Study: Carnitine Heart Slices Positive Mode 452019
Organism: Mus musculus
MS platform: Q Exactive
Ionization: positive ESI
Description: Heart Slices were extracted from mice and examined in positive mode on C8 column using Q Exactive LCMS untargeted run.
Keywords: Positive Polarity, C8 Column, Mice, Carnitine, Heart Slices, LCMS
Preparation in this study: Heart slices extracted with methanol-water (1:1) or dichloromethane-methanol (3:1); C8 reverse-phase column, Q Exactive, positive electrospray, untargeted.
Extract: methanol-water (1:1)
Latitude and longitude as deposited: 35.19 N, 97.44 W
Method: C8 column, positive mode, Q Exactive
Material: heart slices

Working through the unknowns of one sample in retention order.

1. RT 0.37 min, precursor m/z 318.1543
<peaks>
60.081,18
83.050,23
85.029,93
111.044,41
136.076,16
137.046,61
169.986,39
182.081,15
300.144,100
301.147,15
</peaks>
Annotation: Tentatively the lipid CAR 7:2;O3 (C14H23NO7, [M+H]+). (p = 0.58).
Peaks: 300.144 = C14H22NO6+ loss of H2O | 182.081 = C9H12NO3+ loss of C5H12O4 | 137.046 = C4H9O5+ loss of C10H15NO2 | 136.076 = C8H10NO+ loss of C6H14O6 | 111.044 = C6H7O2+ | 85.029 = C4H5O2+ | 83.050 = C5H7O+ | 60.081 = C3H10N+

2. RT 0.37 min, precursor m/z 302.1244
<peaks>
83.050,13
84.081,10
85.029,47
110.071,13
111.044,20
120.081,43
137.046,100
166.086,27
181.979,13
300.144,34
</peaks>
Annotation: By mass alone: 120.081 C8H10N+, 111.044 C6H7O2+, 110.071 C5H8N3+, 85.029 C4H5O2+, 84.081 C5H10N+, 83.050 C5H7O+. Candidate ion formulas, none certain: C14H16N5O3+, score 0.48; C14H24NO2S2+, score 0.11. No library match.

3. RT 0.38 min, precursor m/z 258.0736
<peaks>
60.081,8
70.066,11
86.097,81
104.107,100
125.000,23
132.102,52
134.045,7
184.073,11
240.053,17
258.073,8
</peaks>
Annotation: [M+K]+ of C9H17NO5; best candidate, uncertain: pantothenic acid, CC(C)(CO)C(O)C(=O)NCCC(=O)O. This ion alone may not settle the call. (p = 0.59).
Peaks: 258.073 = C9H17KNO5+ (precursor) | 184.073 = C7H15KNO2+ loss of C2H2O3 | 134.045 = C4H8NO4+ loss of C5H9KO | 132.102 = C6H14NO2+ loss of C3H3KO3 | 125.000 = C4H6KO2+ loss of C5H11NO3 | 104.107 = C5H14NO+ loss of C4H3KO4 | 86.097 = C5H12N+ loss of C4H5KO5 | 70.066 = C4H8N+ loss of C5H9KO5 | 60.081 = C3H10N+ loss of C6H7KO5

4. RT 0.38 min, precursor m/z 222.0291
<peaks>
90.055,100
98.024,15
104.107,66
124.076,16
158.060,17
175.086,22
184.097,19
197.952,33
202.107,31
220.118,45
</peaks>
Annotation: Ion formula probably C5H14KNO4P+. This scan alone may not settle the call.

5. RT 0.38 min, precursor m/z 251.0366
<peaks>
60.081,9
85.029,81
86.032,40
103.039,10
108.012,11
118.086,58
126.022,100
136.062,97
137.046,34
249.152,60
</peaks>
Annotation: Possibly a dimer of the ion at 126.022. By mass alone: 85.029 C4H5O2+. No formula scored well. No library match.

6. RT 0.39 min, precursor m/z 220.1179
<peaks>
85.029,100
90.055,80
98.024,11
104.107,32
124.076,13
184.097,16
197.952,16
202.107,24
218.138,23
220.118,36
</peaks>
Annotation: [M+H]+ of C9H17NO5; best candidate, uncertain: pantothenic acid, CC(C)(CO)C(O)C(=O)NCCC(=O)O. Class: Organooxygen compounds. (p = 0.65).
Ranked candidates for C9H17NO5 [M+H]+: pantothenic acid, CC(C)(CO)C(O)C(=O)NCCC(=O)O 0.65 | CC(C)(CO)C(O)C(=O)OCCC(N)=O 0.08 | 3-[(2,4-dihydroxy-4-methylpentanoyl)amino]propanoic acid, CC(C)(O)CC(O)C(=O)NCCC(=O)O 0.06 | 3-[(3,5-dihydroxy-3-methylpentanoyl)amino]propanoic acid, CC(O)(CCO)CC(=O)NCCC(=O)O 0.03 | none of these 0.18
Peaks: 220.118 = C9H18NO5+ (precursor) | 202.107 = C9H16NO4+ loss of H2O | 184.097 = C9H14NO3+ loss of 2 H2O | 124.076 = C7H10NO+ loss of C2H8O4 | 104.107 = C5H14NO+ loss of C4H4O4 | 98.024 = C4H4NO2+ loss of C5H14O3 | 90.055 = C3H8NO2+ loss of C6H10O3 | 85.029 = C4H5O2+ loss of C5H13NO3

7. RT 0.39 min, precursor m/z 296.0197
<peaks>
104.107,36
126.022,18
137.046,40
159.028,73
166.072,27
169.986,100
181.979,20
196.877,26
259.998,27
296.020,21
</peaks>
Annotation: Candidate ion formulas, none certain: C10H11NNaO6S+, score 0.09. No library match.

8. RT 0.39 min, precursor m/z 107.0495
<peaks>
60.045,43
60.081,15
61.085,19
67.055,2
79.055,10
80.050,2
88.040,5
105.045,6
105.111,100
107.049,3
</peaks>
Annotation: Ion formula probably C7H7O+. Possibly formed in the source. Some main peaks are unassigned, so the spectrum may be mixed.
